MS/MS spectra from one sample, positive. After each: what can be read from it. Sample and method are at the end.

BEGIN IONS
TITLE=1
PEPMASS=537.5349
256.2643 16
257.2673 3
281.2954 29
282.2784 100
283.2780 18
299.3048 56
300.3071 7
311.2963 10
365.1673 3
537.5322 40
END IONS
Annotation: Ion C34H69N2O2+, likely [M+H]+ of C34H68N2O2; structure open. A better scan would help confirm this. Retention time: 501 s.
Fragment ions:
  256.2643: C16H34NO+
  281.2954: C18H37N2+
  282.2784: C18H36NO+
  299.3048: C18H39N2O+
  537.5322: precursor
Possible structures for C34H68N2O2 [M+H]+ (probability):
  N-[2-(hexadecanoylamino)ethyl]hexadecanamide, CCCCCCCCCCCCCCCC(=O)NCCNC(=O)CCCCCCCCCCCCCCC (0.23)
  2-hexyl-N-[2-(2-hexyldecanoylamino)ethyl]decanamide, CCCCCCCCC(CCCCCC)C(=O)NCCNC(=O)C(CCCCCC)CCCCCCCC (0.06)
  none of these (0.71)

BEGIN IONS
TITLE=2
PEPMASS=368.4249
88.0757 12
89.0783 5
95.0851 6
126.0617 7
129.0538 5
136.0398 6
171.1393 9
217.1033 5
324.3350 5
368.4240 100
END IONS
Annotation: Best ion formula, uncertain: C25H54N+. Retention time: 516 s.

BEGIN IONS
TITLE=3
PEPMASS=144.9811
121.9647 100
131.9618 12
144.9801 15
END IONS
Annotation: Reads as inorganic or metal-containing ion. Retention time: 500 s.

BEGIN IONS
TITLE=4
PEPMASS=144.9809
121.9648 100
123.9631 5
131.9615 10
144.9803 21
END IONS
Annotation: Reads as inorganic or metal-containing ion. Retention time: 502 s.

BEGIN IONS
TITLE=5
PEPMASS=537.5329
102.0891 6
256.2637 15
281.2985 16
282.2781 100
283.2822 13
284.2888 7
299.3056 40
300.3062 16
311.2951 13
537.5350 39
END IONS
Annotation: Ion C34H69N2O2+, likely [M+H]+ of C34H68N2O2; structure open. A better scan would help confirm this. Retention time: 498 s.
Fragment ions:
  256.2637: C16H34NO+
  282.2781: C18H36NO+
  299.3056: C18H39N2O+
  311.2951: C20H39O2+
  537.5350: precursor
Possible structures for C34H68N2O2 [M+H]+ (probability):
  N-[2-(hexadecanoylamino)ethyl]hexadecanamide, CCCCCCCCCCCCCCCC(=O)NCCNC(=O)CCCCCCCCCCCCCCC (0.23)
  2-hexyl-N-[2-(2-hexyldecanoylamino)ethyl]decanamide, CCCCCCCCC(CCCCCC)C(=O)NCCNC(=O)C(CCCCCC)CCCCCCCC (0.06)
  none of these (0.71)

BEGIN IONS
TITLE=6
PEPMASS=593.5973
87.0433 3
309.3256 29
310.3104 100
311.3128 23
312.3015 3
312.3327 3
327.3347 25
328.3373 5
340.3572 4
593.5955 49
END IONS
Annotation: Tentatively CCCCCCCCCCCCCCCCCC(=O)NCCNC(=O)CCCCCCCCCCCCCCCCC or a related isomer (C38H76N2O2, [M+H]+). Likely class: Fatty Acyls. Retention time: 521 s.
Fragment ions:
  309.3256: C20H41N2+
  310.3104: C20H40NO+
  327.3347: C20H43N2O+
  593.5955: precursor
Possible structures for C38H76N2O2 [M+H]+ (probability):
  CCCCCCCCCCCCCCCCCC(=O)NCCNC(=O)CCCCCCCCCCCCCCCCC (0.43)
  none of these (0.57)

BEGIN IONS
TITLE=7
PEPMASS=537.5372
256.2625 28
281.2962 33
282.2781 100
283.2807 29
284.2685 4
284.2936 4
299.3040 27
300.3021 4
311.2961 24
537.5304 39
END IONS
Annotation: Tentatively N-[2-(hexadecanoylamino)ethyl]hexadecanamide, CCCCCCCCCCCCCCCC(=O)NCCNC(=O)CCCCCCCCCCCCCCC or a related isomer (C34H68N2O2, [M+H]+). Likely class: Fatty Acyls. Retention time: 497 s.
Fragment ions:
  256.2625: C16H34NO+
  281.2962: C18H37N2+
  282.2781: C18H36NO+
  299.3040: C18H39N2O+
  311.2961: C20H39O2+
  537.5304: precursor
Possible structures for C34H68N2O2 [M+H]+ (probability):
  N-[2-(hexadecanoylamino)ethyl]hexadecanamide, CCCCCCCCCCCCCCCC(=O)NCCNC(=O)CCCCCCCCCCCCCCC (0.64)
  none of these (0.36)

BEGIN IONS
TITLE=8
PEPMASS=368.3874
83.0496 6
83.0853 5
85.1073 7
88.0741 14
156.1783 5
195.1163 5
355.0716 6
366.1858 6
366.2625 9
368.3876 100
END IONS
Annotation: Best ion formula, uncertain: C24H50NO+. A better scan would help confirm this. Retention time: 517 s.

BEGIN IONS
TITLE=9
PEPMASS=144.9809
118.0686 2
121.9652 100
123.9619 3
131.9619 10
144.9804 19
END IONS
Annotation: Reads as inorganic or metal-containing ion. Retention time: 503 s.

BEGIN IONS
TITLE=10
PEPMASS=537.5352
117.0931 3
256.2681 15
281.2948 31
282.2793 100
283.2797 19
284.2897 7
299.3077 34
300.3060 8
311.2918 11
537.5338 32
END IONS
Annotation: Ion C34H69N2O2+, likely [M+H]+ of C34H68N2O2; structure open. A better scan would help confirm this. Retention time: 500 s.
Fragment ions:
  281.2948: C18H37N2+
  282.2793: C18H36NO+
  537.5338: precursor
Possible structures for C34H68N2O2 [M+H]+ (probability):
  N-[2-(hexadecanoylamino)ethyl]hexadecanamide, CCCCCCCCCCCCCCCC(=O)NCCNC(=O)CCCCCCCCCCCCCCC (0.23)
  2-hexyl-N-[2-(2-hexyldecanoylamino)ethyl]decanamide, CCCCCCCCC(CCCCCC)C(=O)NCCNC(=O)C(CCCCCC)CCCCCCCC (0.06)
  none of these (0.71)

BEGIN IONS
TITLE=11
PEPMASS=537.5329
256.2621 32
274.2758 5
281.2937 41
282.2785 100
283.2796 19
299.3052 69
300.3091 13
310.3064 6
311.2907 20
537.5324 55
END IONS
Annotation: Tentatively N-[2-(hexadecanoylamino)ethyl]hexadecanamide, CCCCCCCCCCCCCCCC(=O)NCCNC(=O)CCCCCCCCCCCCCCC or a related isomer (C34H68N2O2, [M+H]+). Likely class: Fatty Acyls. Retention time: 502 s.
Fragment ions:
  256.2621: C16H34NO+
  281.2937: C18H37N2+
  282.2785: C18H36NO+
  299.3052: C18H39N2O+
  537.5324: precursor
Possible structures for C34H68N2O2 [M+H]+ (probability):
  N-[2-(hexadecanoylamino)ethyl]hexadecanamide, CCCCCCCCCCCCCCCC(=O)NCCNC(=O)CCCCCCCCCCCCCCC (0.64)
  none of these (0.36)

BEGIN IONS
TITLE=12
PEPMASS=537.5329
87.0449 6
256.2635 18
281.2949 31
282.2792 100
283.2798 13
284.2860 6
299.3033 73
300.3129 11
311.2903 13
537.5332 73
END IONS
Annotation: Tentatively N-[2-(hexadecanoylamino)ethyl]hexadecanamide, CCCCCCCCCCCCCCCC(=O)NCCNC(=O)CCCCCCCCCCCCCCC or a related isomer (C34H68N2O2, [M+H]+). Likely class: Fatty Acyls. Retention time: 503 s.
Fragment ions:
  87.0449: C4H7O2+
  256.2635: C16H34NO+
  281.2949: C18H37N2+
  282.2792: C18H36NO+
  299.3033: C18H39N2O+
  537.5332: precursor
Possible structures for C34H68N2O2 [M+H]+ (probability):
  N-[2-(hexadecanoylamino)ethyl]hexadecanamide, CCCCCCCCCCCCCCCC(=O)NCCNC(=O)CCCCCCCCCCCCCCC (0.64)
  none of these (0.36)

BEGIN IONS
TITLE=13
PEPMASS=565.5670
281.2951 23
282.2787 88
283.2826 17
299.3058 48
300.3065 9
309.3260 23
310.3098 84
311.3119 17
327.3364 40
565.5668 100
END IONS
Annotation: Likely N-[2-(hexadecanoylamino)ethyl]octadecanamide, CCCCCCCCCCCCCCCCCC(=O)NCCNC(=O)CCCCCCCCCCCCCCC or a close isomer (C36H72N2O2, [M+H]+). Likely class: Fatty Acyls. Retention time: 514 s.
Fragment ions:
  281.2951: C18H37N2+
  282.2787: C18H36NO+
  299.3058: C18H39N2O+
  309.3260: C20H41N2+
  310.3098: C20H40NO+
  327.3364: C20H43N2O+
  565.5668: precursor
Possible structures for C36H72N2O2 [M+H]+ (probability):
  N-[2-(hexadecanoylamino)ethyl]octadecanamide, CCCCCCCCCCCCCCCCCC(=O)NCCNC(=O)CCCCCCCCCCCCCCC (0.73)
  none of these (0.27)

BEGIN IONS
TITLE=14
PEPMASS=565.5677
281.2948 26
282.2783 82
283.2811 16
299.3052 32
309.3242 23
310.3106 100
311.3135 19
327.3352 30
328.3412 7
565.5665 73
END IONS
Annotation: Likely N-[2-(hexadecanoylamino)ethyl]octadecanamide, CCCCCCCCCCCCCCCCCC(=O)NCCNC(=O)CCCCCCCCCCCCCCC or a close isomer (C36H72N2O2, [M+H]+). Likely class: Fatty Acyls. Retention time: 516 s.
Fragment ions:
  281.2948: C18H37N2+
  282.2783: C18H36NO+
  299.3052: C18H39N2O+
  309.3242: C20H41N2+
  310.3106: C20H40NO+
  327.3352: C20H43N2O+
  565.5665: precursor
Possible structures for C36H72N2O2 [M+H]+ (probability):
  N-[2-(hexadecanoylamino)ethyl]octadecanamide, CCCCCCCCCCCCCCCCCC(=O)NCCNC(=O)CCCCCCCCCCCCCCC (0.73)
  none of these (0.27)

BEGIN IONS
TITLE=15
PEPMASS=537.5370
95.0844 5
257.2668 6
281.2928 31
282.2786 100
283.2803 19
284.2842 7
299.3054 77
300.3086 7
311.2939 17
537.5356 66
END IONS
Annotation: Ion C34H69N2O2+, likely [M+H]+ of C34H68N2O2; structure open. A better scan would help confirm this. Retention time: 499 s.
Fragment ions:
  95.0844: C7H11+
  282.2786: C18H36NO+
  299.3054: C18H39N2O+
  311.2939: C20H39O2+
  537.5356: precursor
Possible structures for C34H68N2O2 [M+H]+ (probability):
  N-[2-(hexadecanoylamino)ethyl]hexadecanamide, CCCCCCCCCCCCCCCC(=O)NCCNC(=O)CCCCCCCCCCCCCCC (0.23)
  2-hexyl-N-[2-(2-hexyldecanoylamino)ethyl]decanamide, CCCCCCCCC(CCCCCC)C(=O)NCCNC(=O)C(CCCCCC)CCCCCCCC (0.06)
  none of these (0.71)

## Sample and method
Instrument: maXis
Run type: blank
Study: AMG 500 09202016
Keywords: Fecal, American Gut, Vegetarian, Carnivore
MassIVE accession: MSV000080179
